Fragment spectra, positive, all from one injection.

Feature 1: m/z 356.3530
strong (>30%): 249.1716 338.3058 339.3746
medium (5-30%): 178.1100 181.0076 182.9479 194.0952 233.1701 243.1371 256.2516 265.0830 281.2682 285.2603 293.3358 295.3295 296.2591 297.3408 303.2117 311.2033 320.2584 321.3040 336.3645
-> Ion formula probably C22H46NO2+. Some main peaks are unassigned, so the spectrum may be mixed. It comes off at 3.1 min.

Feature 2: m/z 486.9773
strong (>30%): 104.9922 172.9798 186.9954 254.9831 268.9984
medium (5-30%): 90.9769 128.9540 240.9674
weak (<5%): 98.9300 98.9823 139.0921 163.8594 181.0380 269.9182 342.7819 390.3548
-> Reads as salt cluster ion (C10H12O10F3Na6+). It comes off at 2.6 min.

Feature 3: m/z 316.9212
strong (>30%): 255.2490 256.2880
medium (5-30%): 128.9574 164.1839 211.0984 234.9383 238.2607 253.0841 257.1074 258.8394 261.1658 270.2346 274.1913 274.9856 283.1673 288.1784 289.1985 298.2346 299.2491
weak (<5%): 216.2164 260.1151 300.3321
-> Likely inorganic or metal-containing ion. This scan alone may not settle the call. It comes off at 2.9 min.

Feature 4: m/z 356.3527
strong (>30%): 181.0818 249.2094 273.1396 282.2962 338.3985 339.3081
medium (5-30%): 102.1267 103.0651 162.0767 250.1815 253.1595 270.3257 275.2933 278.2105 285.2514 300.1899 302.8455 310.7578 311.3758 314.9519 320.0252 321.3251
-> Ion formula probably C22H46NO2+. Some main peaks are unassigned, so the spectrum may be mixed. It comes off at 2.9 min.

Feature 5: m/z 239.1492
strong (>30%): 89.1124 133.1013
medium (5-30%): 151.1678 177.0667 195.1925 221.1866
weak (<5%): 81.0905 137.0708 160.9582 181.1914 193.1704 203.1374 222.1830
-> Ion formula C10H23O6+; adduct and structure open. This scan alone may not settle the call. Some main peaks are unassigned, so the spectrum may be mixed. It comes off at 2.5 min.

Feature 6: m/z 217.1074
strong (>30%): 155.0706 [C8H11O3+ (loss of C2H6O2)] 217.1068 [C10H17O5+ (precursor)]
medium (5-30%): 111.0442 [C6H7O2+] 173.0810 [C8H13O4+ (loss of C2H4O)]
weak (<5%): 98.9749 116.1250 128.1064 183.9386 193.9821 199.0971 [C10H15O4+ (loss of H2O)]
-> Ion formula probably C10H17O5+. This spectrum alone may not be enough to confirm it. It comes off at 3.2 min.
Structure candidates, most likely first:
- bis(2-hydroxyethyl) hexanedioate, O=C(CCCCC(=O)OCCO)OCCO as [M+H-H2O]+ 0.07
- Lactone G (AA-DEG), O=C1CCCCC(=O)OCCOCCO1 as [M+H]+ 0.07
- 6-[2-(2-hydroxyethoxy)ethoxy]-6-oxohexanoic acid, O=C(O)CCCCC(=O)OCCOCCO as [M+H-H2O]+ 0.05
- other 0.81

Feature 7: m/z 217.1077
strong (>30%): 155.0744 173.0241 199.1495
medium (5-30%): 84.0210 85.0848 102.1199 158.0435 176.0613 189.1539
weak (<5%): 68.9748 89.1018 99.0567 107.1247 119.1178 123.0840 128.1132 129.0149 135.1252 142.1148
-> Ion formula C10H17O5+; adduct and structure open. This scan alone may not settle the call. Some main peaks are unassigned, so the spectrum may be mixed. It comes off at 2.9 min.

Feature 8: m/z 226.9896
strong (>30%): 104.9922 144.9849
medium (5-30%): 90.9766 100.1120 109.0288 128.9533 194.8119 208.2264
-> Likely inorganic or metal-containing ion. It comes off at 2.8 min.

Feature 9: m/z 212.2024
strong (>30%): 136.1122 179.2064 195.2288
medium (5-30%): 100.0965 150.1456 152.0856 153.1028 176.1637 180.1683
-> No formula scored well. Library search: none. It comes off at 3.1 min.

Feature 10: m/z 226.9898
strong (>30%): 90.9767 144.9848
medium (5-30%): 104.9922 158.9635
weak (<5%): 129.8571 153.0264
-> Likely inorganic or metal-containing ion. It comes off at 2.6 min.

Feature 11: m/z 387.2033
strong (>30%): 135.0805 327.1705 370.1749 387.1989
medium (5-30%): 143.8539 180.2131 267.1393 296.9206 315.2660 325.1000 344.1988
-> C20H27N4O4+; most likely C20H26N4O4 as [M+H]+. No structure assigned. It comes off at 3.0 min.

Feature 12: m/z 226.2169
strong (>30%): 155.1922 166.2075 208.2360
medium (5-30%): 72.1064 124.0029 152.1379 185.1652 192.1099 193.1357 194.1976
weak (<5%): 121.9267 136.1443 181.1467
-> Ion formula probably C14H28NO+. This ion alone may not settle the call. Some main peaks are unassigned, so the spectrum may be mixed. It comes off at 3.0 min.

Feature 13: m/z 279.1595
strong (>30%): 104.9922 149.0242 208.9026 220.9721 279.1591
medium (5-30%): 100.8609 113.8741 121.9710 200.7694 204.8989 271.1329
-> Ion formula probably C16H23O4+. It comes off at 2.9 min.

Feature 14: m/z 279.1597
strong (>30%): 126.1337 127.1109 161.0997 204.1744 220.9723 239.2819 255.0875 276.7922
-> Ion formula probably C16H23O4+. This scan alone may not settle the call. It comes off at 3.1 min.

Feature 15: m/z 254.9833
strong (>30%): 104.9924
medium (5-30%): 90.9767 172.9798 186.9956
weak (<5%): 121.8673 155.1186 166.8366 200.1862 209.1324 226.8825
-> Reads as salt cluster ion (C5H7O6Na4+). It comes off at 2.5 min.

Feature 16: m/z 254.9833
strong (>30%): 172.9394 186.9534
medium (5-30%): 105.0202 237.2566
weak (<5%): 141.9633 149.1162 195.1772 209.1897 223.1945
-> Reads as salt cluster ion (C5H7O6Na4+). This scan alone may not settle the call. It comes off at 2.5 min.

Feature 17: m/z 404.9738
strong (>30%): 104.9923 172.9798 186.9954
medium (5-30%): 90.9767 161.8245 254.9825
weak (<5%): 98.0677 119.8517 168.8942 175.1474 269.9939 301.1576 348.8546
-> Reads as salt cluster ion (C8H9O8F3Na5+). It comes off at 2.7 min.

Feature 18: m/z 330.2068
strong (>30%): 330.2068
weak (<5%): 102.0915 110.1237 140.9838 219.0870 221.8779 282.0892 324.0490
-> Ion formula probably C20H28NO3+. It comes off at 3.2 min.

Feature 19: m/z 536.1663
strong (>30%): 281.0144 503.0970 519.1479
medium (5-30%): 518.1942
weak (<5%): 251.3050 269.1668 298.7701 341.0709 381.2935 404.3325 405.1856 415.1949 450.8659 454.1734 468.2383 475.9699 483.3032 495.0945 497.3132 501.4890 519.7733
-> Likely siloxane background ion. This scan alone may not settle the call. It comes off at 3.0 min.

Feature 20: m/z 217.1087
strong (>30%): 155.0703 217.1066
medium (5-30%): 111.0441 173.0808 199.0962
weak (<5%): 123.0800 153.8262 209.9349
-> Small ions: 155.0703 C8H11O3+, 111.0441 C6H7O2+. No formula scored well. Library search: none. It comes off at 3.0 min.

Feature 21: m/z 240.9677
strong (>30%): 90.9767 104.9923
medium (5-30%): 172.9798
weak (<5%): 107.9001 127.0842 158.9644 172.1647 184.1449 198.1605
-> Reads as salt cluster ion (C4H5O6Na4+). It comes off at 2.7 min.

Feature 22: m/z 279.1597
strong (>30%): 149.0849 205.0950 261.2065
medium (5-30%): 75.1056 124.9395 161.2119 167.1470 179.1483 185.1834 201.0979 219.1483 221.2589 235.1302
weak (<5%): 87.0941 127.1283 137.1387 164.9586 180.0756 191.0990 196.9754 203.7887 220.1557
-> Ion formula probably C16H23O4+. This scan alone may not settle the call. Some main peaks are unassigned, so the spectrum may be mixed. It comes off at 3.1 min.

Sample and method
Species: Homo sapiens
Mass spectrometer: LTQ Orbitrap Velos
Preparation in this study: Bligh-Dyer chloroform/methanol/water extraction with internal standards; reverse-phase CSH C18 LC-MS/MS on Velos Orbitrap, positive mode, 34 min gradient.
This injection: material: cells; time: 48 h; strain: HEK293T
Data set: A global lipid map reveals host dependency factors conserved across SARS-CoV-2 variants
